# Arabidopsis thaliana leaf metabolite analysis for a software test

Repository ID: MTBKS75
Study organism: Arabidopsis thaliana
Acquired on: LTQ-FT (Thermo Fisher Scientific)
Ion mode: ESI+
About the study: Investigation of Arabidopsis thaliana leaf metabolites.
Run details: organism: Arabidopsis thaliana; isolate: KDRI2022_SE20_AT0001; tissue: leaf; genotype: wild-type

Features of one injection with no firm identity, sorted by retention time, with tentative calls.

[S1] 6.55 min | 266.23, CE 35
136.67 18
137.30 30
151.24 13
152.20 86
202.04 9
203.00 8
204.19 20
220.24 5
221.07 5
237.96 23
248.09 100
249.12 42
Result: Tentative composition C13H32NO4+. This spectrum alone may not be enough to confirm it.

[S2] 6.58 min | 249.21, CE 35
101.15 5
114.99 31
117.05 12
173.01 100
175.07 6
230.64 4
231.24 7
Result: Tentative composition C13H29O4+. This spectrum alone may not be enough to confirm it.

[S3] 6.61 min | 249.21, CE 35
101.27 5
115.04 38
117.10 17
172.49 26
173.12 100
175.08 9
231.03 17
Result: Tentative composition C13H29O4+. This spectrum alone may not be enough to confirm it.

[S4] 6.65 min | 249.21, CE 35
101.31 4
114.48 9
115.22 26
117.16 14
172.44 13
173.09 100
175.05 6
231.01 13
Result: Tentative composition C13H29O4+. This spectrum alone may not be enough to confirm it.

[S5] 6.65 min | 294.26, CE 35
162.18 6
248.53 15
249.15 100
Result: Tentative composition C15H36NO4+. This spectrum alone may not be enough to confirm it.

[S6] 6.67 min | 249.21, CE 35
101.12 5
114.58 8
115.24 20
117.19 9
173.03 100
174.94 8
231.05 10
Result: Tentative composition C13H29O4+. This spectrum alone may not be enough to confirm it.

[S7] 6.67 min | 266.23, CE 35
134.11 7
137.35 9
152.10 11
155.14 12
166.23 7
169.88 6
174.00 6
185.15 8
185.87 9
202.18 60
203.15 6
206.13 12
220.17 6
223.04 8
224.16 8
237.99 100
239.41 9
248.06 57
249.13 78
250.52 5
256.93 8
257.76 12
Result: Tentative composition C13H32NO4+. This spectrum alone may not be enough to confirm it.

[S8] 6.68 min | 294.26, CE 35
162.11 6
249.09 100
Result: Tentative composition C15H36NO4+. This spectrum alone may not be enough to confirm it.

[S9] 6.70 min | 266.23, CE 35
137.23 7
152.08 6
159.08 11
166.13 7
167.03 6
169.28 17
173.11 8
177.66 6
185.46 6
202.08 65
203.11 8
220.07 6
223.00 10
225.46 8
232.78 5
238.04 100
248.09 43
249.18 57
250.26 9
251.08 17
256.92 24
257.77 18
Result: Tentative composition C13H32NO4+. This spectrum alone may not be enough to confirm it.

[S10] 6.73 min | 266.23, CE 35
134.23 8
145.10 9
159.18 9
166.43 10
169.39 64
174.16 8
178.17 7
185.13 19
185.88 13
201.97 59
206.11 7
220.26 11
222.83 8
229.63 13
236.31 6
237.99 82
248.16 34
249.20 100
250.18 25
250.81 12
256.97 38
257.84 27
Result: Tentative composition C13H32NO4+. This spectrum alone may not be enough to confirm it.

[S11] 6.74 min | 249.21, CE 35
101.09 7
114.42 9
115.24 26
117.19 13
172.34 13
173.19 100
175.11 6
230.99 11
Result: Tentative composition C13H29O4+. This spectrum alone may not be enough to confirm it.

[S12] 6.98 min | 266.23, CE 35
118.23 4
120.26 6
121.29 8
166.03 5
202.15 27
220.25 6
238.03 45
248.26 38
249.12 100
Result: Tentative composition C13H32NO4+. This spectrum alone may not be enough to confirm it.

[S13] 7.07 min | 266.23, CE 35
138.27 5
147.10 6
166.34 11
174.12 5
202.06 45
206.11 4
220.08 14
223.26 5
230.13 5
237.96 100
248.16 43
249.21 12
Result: Tentative composition C13H32NO4+. This spectrum alone may not be enough to confirm it.

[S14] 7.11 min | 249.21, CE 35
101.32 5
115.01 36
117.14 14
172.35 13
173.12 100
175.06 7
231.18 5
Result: Tentative composition C13H29O4+. This spectrum alone may not be enough to confirm it.

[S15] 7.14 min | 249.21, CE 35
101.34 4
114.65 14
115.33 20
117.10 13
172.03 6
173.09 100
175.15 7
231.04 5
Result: Tentative composition C13H29O4+. This spectrum alone may not be enough to confirm it.

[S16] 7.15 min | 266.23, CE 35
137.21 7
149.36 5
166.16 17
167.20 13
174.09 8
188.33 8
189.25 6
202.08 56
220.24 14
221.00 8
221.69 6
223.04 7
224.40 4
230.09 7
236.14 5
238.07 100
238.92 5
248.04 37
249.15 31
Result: Tentative composition C13H32NO4+. This spectrum alone may not be enough to confirm it.

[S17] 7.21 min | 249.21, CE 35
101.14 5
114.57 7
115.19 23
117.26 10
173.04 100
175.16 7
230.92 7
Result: Tentative composition C13H29O4+. This spectrum alone may not be enough to confirm it.

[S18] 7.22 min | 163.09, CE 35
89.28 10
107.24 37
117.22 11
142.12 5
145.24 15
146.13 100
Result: Tentative composition C6H15N2OS+. This spectrum alone may not be enough to confirm it.

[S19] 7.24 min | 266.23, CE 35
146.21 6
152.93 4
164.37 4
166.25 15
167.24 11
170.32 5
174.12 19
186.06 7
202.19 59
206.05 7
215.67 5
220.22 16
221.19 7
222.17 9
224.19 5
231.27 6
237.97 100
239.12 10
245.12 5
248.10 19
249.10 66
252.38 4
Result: Tentative composition C13H32NO4+. This spectrum alone may not be enough to confirm it.

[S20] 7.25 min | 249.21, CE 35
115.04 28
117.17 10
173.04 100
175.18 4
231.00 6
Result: Tentative composition C13H29O4+. This spectrum alone may not be enough to confirm it.

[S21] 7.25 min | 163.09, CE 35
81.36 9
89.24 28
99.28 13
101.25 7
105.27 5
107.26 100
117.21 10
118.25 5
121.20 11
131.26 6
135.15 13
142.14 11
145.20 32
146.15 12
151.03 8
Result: Tentative composition C6H15N2OS+. This spectrum alone may not be enough to confirm it.

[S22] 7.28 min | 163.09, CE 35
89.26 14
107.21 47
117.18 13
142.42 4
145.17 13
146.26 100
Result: Tentative composition C6H15N2OS+. This spectrum alone may not be enough to confirm it.
